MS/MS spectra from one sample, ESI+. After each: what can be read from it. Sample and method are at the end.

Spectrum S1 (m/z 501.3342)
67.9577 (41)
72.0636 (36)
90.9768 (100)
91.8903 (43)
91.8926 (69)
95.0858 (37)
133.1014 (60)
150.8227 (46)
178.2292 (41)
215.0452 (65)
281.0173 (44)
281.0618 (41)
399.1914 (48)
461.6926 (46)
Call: Tentative composition C29H45N2O5+. A better scan would help confirm this. Retention time: 365 s.

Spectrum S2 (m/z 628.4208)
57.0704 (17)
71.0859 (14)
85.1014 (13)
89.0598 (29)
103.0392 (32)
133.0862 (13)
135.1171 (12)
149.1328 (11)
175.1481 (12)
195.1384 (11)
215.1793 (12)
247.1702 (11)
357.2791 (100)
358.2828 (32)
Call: Low-mass fragments fit 149.1328 C11H17+, 135.1171 C10H15+, 133.0862 C6H13O3+, 103.0392 C4H7O3+, 89.0598 C4H9O2+, 85.1014 C6H13+, 71.0859 C5H11+, 57.0704 C4H9+. No formula scored well. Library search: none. Retention time: 369 s.

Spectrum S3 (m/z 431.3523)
80.9481 (6)
83.0857 (5) [C6H11+]
90.9767 (57)
119.0858 (37) [C9H11+]
135.0808 (14) [C9H11O+]
151.0757 (100) [C9H11O2+]
152.0792 (9)
158.9643 (36)
177.0915 (8) [C11H13O2+]
191.1070 (8) [C12H15O2+]
203.1070 (8) [C13H15O2+]
221.1176 (7) [C13H17O3+]
226.9518 (39)
431.3521 (13) [C28H47O3+ precursor]
Call: Likely formula C28H46O3 ([M+H]+, ion C28H47O3+). Class: Prenol lipids. Retention time: 372 s.

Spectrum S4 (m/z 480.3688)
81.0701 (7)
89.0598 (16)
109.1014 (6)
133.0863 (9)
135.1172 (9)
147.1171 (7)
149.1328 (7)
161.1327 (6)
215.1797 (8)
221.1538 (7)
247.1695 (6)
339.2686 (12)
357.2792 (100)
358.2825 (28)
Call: Tentative composition C28H50NO5+. Some main peaks are unassigned, so the spectrum may be mixed. Retention time: 375 s.

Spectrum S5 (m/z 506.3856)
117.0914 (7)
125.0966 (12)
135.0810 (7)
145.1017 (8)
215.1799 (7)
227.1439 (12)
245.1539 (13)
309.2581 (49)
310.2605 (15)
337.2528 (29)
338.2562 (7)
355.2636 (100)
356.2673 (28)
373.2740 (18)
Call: Tentative composition C30H52NO5+. Some main peaks are unassigned, so the spectrum may be mixed. Retention time: 394 s.

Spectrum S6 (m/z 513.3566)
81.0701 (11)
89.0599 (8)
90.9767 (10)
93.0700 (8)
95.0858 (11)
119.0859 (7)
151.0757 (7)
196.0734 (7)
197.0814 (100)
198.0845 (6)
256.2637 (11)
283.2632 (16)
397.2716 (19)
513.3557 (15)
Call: Low-mass fragments fit 151.0757 C9H11O2+, 119.0859 C9H11+, 95.0858 C7H11+, 93.0700 C7H9+, 89.0599 C4H9O2+, 81.0701 C6H9+. Candidate ion formulas, none certain: C30H50NaO5+ (79% of fragment height). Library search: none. Retention time: 404 s.

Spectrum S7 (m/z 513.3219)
81.0700 (9) [C6H9+]
89.0599 (11)
90.9769 (7)
95.0858 (7) [C7H11+]
107.0856 (9) [C8H11+]
133.0864 (12)
133.1018 (8) [C10H13+]
149.1330 (8) [C11H17+]
197.0813 (100) [C10H13O4+]
237.1131 (10) [C13H17O4+]
256.2638 (29)
280.8749 (7)
283.2633 (25) [C18H35O2+]
284.2669 (11)
Call: Likely formula C31H44O6 ([M+H]+, ion C31H45O6+). A better scan would help confirm this. Retention time: 405 s.

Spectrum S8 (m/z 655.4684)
76.0396 (26) [C2H6NO2+]
133.1017 (9) [C10H13+]
135.1175 (14) [C10H15+]
147.1172 (16) [C11H15+]
149.1332 (9) [C11H17+]
158.0814 (17) [C7H12NO3+]
161.1328 (23) [C12H17+]
201.1647 (11) [C15H21+]
211.1489 (9) [C16H19+]
215.1797 (19) [C16H23+]
321.2578 (22) [C24H33+]
339.2686 (35) [C24H35O+]
414.3005 (100) [C26H40NO3+]
415.3042 (33)
Call: Likely formula C39H59NO6 ([M+NH4]+, ion C39H63N2O6+). Class: Steroids and steroid derivatives. Retention time: 407 s.
Candidates for C39H59NO6 [M+NH4]+, with the chance of each: CC(C)Cc1ccc(C(C)C(=O)OC2CCC3(C)C(C2)CC(O)C2C3CCC3(C)C(C(C)CCC(=O)NCC(=O)O)CCC23)cc1 (in silico), p=10% | CC(C)Cc1ccc(C(C)C(=O)OC2CC3CC(O)CCC3(C)C3CCC4(C)C(C(C)CCC(=O)NCC(=O)O)CCC4C23)cc1 (in silico), p=4% | none of these, p=86%

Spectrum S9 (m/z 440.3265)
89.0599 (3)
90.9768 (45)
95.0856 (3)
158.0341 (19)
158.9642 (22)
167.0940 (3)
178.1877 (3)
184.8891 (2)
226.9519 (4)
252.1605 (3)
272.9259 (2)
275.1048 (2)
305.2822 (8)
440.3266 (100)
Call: Low-mass fragments fit 95.0856 C7H11+, 89.0599 C4H9O2+. No formula scored well. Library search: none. Retention time: 415 s.

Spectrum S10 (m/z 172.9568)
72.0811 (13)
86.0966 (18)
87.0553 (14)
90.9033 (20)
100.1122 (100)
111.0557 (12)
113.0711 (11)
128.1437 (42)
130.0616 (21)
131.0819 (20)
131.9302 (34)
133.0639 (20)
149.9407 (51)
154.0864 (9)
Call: Reads as inorganic or metal-containing ion. A better scan would help confirm this. Retention time: 423 s.

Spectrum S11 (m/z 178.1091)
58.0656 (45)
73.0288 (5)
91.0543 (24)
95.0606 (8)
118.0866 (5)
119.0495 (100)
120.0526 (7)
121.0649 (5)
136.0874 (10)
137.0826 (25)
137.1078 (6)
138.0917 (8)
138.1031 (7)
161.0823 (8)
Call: Likely formula C8H11N5 ([M+H]+, ion C8H12N5+). Retention time: 495 s.

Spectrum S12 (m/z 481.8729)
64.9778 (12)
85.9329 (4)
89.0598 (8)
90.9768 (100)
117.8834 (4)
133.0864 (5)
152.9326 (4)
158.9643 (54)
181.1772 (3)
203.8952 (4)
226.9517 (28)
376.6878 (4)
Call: Reads as inorganic or metal-containing ion. Retention time: 498 s.

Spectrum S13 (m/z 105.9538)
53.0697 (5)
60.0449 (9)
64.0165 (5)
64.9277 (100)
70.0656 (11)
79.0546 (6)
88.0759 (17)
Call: No formula scored well. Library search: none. Retention time: 506 s.

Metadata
Species: Homo sapiens
Mass spectrometer: Q Exactive
Study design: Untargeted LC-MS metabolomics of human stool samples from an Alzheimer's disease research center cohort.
Material: stool
Study: U19 Stanford ADRC Samples
Repository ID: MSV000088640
